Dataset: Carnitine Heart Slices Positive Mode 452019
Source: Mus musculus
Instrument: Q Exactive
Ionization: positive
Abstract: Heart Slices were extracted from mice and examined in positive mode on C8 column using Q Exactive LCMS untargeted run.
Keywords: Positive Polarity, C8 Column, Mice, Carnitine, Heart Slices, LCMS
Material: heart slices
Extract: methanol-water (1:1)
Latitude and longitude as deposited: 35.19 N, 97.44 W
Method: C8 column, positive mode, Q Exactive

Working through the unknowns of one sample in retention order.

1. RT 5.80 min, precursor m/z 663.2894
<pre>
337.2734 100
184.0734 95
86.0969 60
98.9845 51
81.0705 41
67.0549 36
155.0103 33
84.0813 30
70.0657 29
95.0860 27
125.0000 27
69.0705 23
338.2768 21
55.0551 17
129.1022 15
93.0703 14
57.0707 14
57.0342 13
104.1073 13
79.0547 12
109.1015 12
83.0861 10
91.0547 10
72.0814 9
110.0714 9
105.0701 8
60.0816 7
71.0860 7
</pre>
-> By mass alone: 95.0860 C7H11+, 86.0969 C5H12N+, 84.0813 C5H10N+, 81.0705 C6H9+, 70.0657 C4H8N+, 69.0705 C5H9+, 67.0549 C5H7+, 55.0551 C4H7+. Often a marker: 84.0813 (lysine or pipecolate immonium), 70.0657 (proline immonium); isomers are possible. No formula scored well. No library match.

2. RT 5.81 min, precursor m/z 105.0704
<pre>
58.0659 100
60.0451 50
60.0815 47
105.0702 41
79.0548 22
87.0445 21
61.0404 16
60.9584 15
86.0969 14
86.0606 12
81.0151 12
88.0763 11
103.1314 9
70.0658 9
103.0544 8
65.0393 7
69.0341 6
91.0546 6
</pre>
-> By mass alone: 103.0544 C8H7+, 91.0546 C7H7+, 79.0548 C6H7+, 65.0393 C5H5+. No formula scored well. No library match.

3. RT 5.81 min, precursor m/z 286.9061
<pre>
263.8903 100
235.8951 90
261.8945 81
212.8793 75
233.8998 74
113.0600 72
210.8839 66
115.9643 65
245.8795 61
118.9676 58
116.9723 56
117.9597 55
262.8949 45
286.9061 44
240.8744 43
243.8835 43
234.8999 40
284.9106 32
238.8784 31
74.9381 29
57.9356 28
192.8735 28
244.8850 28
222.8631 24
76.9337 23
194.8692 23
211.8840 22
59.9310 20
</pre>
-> Likely inorganic or metal-containing ion. Estimated probability 0.80.

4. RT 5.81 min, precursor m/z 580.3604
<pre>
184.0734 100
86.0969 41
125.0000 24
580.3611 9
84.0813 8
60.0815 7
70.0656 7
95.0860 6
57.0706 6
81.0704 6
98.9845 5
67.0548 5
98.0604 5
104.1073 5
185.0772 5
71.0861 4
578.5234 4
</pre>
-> Ion C28H55NO9P+, likely [M+H]+ of C28H54NO9P; structure open. Estimated probability 0.79.

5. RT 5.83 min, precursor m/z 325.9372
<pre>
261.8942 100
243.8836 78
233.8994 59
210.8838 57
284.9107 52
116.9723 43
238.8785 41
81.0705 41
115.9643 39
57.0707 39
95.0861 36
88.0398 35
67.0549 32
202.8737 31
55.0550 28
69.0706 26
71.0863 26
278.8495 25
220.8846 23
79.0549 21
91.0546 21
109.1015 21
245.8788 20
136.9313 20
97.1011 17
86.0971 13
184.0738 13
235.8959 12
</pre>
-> Likely inorganic or metal-containing ion. Estimated probability 0.65.

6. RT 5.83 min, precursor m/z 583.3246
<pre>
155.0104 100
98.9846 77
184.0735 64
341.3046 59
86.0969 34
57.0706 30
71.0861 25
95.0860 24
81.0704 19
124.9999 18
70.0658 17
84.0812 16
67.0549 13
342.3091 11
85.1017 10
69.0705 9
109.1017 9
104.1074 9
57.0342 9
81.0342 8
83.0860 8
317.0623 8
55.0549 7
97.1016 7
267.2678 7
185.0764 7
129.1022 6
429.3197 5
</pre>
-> By mass alone: 95.0860 C7H11+, 86.0969 C5H12N+, 84.0812 C5H10N+, 81.0704 C6H9+, 71.0861 C5H11+, 70.0658 C4H8N+, 67.0549 C5H7+, 57.0706 C4H9+. Often a marker: 84.0812 (lysine or pipecolate immonium), 70.0658 (proline immonium); isomers are possible. No formula scored well. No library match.

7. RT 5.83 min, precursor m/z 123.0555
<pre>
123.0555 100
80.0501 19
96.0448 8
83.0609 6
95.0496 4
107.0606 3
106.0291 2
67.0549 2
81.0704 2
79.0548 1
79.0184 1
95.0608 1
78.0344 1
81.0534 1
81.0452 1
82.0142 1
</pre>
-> Mass differences fit HCN to 96.0448, HNCO to 80.0501. Likely Nicotinamide, NC(=O)c1cccnc1 or a close isomer (C6H6N2O, [M+H]+). Estimated probability 0.82.
Possible structures for C6H6N2O [M+H]+ (probability): Nicotinamide, NC(=O)c1cccnc1: 0.48 | none of these: 0.52

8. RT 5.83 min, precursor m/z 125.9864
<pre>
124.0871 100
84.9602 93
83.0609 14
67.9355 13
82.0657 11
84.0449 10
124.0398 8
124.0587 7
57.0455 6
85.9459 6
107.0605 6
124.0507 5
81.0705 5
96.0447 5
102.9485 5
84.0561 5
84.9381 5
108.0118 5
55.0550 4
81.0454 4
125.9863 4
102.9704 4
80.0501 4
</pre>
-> No formula scored well. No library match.

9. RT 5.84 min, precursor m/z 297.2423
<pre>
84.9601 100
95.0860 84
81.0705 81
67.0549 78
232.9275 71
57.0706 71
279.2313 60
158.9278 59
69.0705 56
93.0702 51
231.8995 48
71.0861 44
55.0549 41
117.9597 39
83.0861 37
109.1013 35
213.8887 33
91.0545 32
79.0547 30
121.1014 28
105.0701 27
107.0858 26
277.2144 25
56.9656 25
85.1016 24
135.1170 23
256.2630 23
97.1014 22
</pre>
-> Composition C18H33O3+; not identified further. Estimated probability 1.00.

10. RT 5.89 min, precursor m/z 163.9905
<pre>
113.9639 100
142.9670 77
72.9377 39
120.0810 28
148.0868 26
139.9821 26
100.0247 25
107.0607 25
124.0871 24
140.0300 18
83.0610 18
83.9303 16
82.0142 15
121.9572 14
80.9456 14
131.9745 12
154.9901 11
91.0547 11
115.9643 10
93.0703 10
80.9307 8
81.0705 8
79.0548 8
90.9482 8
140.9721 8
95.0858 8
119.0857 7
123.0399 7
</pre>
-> Likely iron adduct ion: FeC5H6N3+. Estimated probability 0.95.

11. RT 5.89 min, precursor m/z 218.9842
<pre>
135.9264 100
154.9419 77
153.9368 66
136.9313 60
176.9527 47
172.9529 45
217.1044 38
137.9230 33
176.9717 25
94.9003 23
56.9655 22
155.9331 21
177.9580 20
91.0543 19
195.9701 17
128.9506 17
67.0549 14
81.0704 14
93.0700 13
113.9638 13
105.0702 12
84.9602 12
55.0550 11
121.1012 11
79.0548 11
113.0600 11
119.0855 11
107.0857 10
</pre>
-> Likely inorganic or metal-containing ion. Estimated probability 0.80.

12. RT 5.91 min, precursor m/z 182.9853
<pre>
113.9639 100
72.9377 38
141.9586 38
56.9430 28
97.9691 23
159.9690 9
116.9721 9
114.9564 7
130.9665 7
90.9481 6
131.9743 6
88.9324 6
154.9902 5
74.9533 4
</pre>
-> Likely inorganic or metal-containing ion. Estimated probability 0.80.

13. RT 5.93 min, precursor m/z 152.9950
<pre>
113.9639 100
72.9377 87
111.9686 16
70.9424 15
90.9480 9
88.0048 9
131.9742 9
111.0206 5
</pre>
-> Likely inorganic or metal-containing ion. Estimated probability 0.80.

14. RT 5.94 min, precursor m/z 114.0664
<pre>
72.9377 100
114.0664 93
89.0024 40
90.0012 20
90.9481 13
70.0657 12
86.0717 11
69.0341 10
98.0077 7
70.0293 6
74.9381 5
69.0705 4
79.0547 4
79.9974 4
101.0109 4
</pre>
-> Mass differences fit CO to 86.0717. Best ion formula, uncertain: C4H8N3O+.

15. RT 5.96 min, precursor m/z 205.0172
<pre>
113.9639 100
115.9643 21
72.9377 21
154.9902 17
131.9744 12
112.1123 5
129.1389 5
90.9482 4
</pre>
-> Likely inorganic or metal-containing ion. Estimated probability 0.80.

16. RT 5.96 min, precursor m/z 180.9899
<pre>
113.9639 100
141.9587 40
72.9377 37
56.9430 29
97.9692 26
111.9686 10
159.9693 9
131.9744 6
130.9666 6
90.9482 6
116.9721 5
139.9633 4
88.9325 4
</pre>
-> Likely inorganic or metal-containing ion. Estimated probability 0.80.

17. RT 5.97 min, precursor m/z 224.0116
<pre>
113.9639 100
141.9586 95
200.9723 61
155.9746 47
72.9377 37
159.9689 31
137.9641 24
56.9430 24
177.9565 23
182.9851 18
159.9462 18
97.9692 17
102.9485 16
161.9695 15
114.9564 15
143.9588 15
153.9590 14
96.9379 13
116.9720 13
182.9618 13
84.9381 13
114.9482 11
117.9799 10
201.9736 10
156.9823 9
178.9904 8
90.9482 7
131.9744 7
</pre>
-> Likely inorganic or metal-containing ion. Estimated probability 0.80.

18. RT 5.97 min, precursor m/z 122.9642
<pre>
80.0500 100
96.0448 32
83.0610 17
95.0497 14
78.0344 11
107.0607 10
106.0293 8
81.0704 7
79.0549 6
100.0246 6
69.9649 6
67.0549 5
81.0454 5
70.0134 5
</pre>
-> No formula scored well. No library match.

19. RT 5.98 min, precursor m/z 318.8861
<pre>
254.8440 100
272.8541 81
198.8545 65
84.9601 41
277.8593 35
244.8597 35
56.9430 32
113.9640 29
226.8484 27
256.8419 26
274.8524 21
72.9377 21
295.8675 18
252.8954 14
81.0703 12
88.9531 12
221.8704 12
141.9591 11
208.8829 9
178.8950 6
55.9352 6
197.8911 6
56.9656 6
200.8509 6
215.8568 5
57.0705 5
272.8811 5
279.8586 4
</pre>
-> Likely inorganic or metal-containing ion. Estimated probability 0.80.
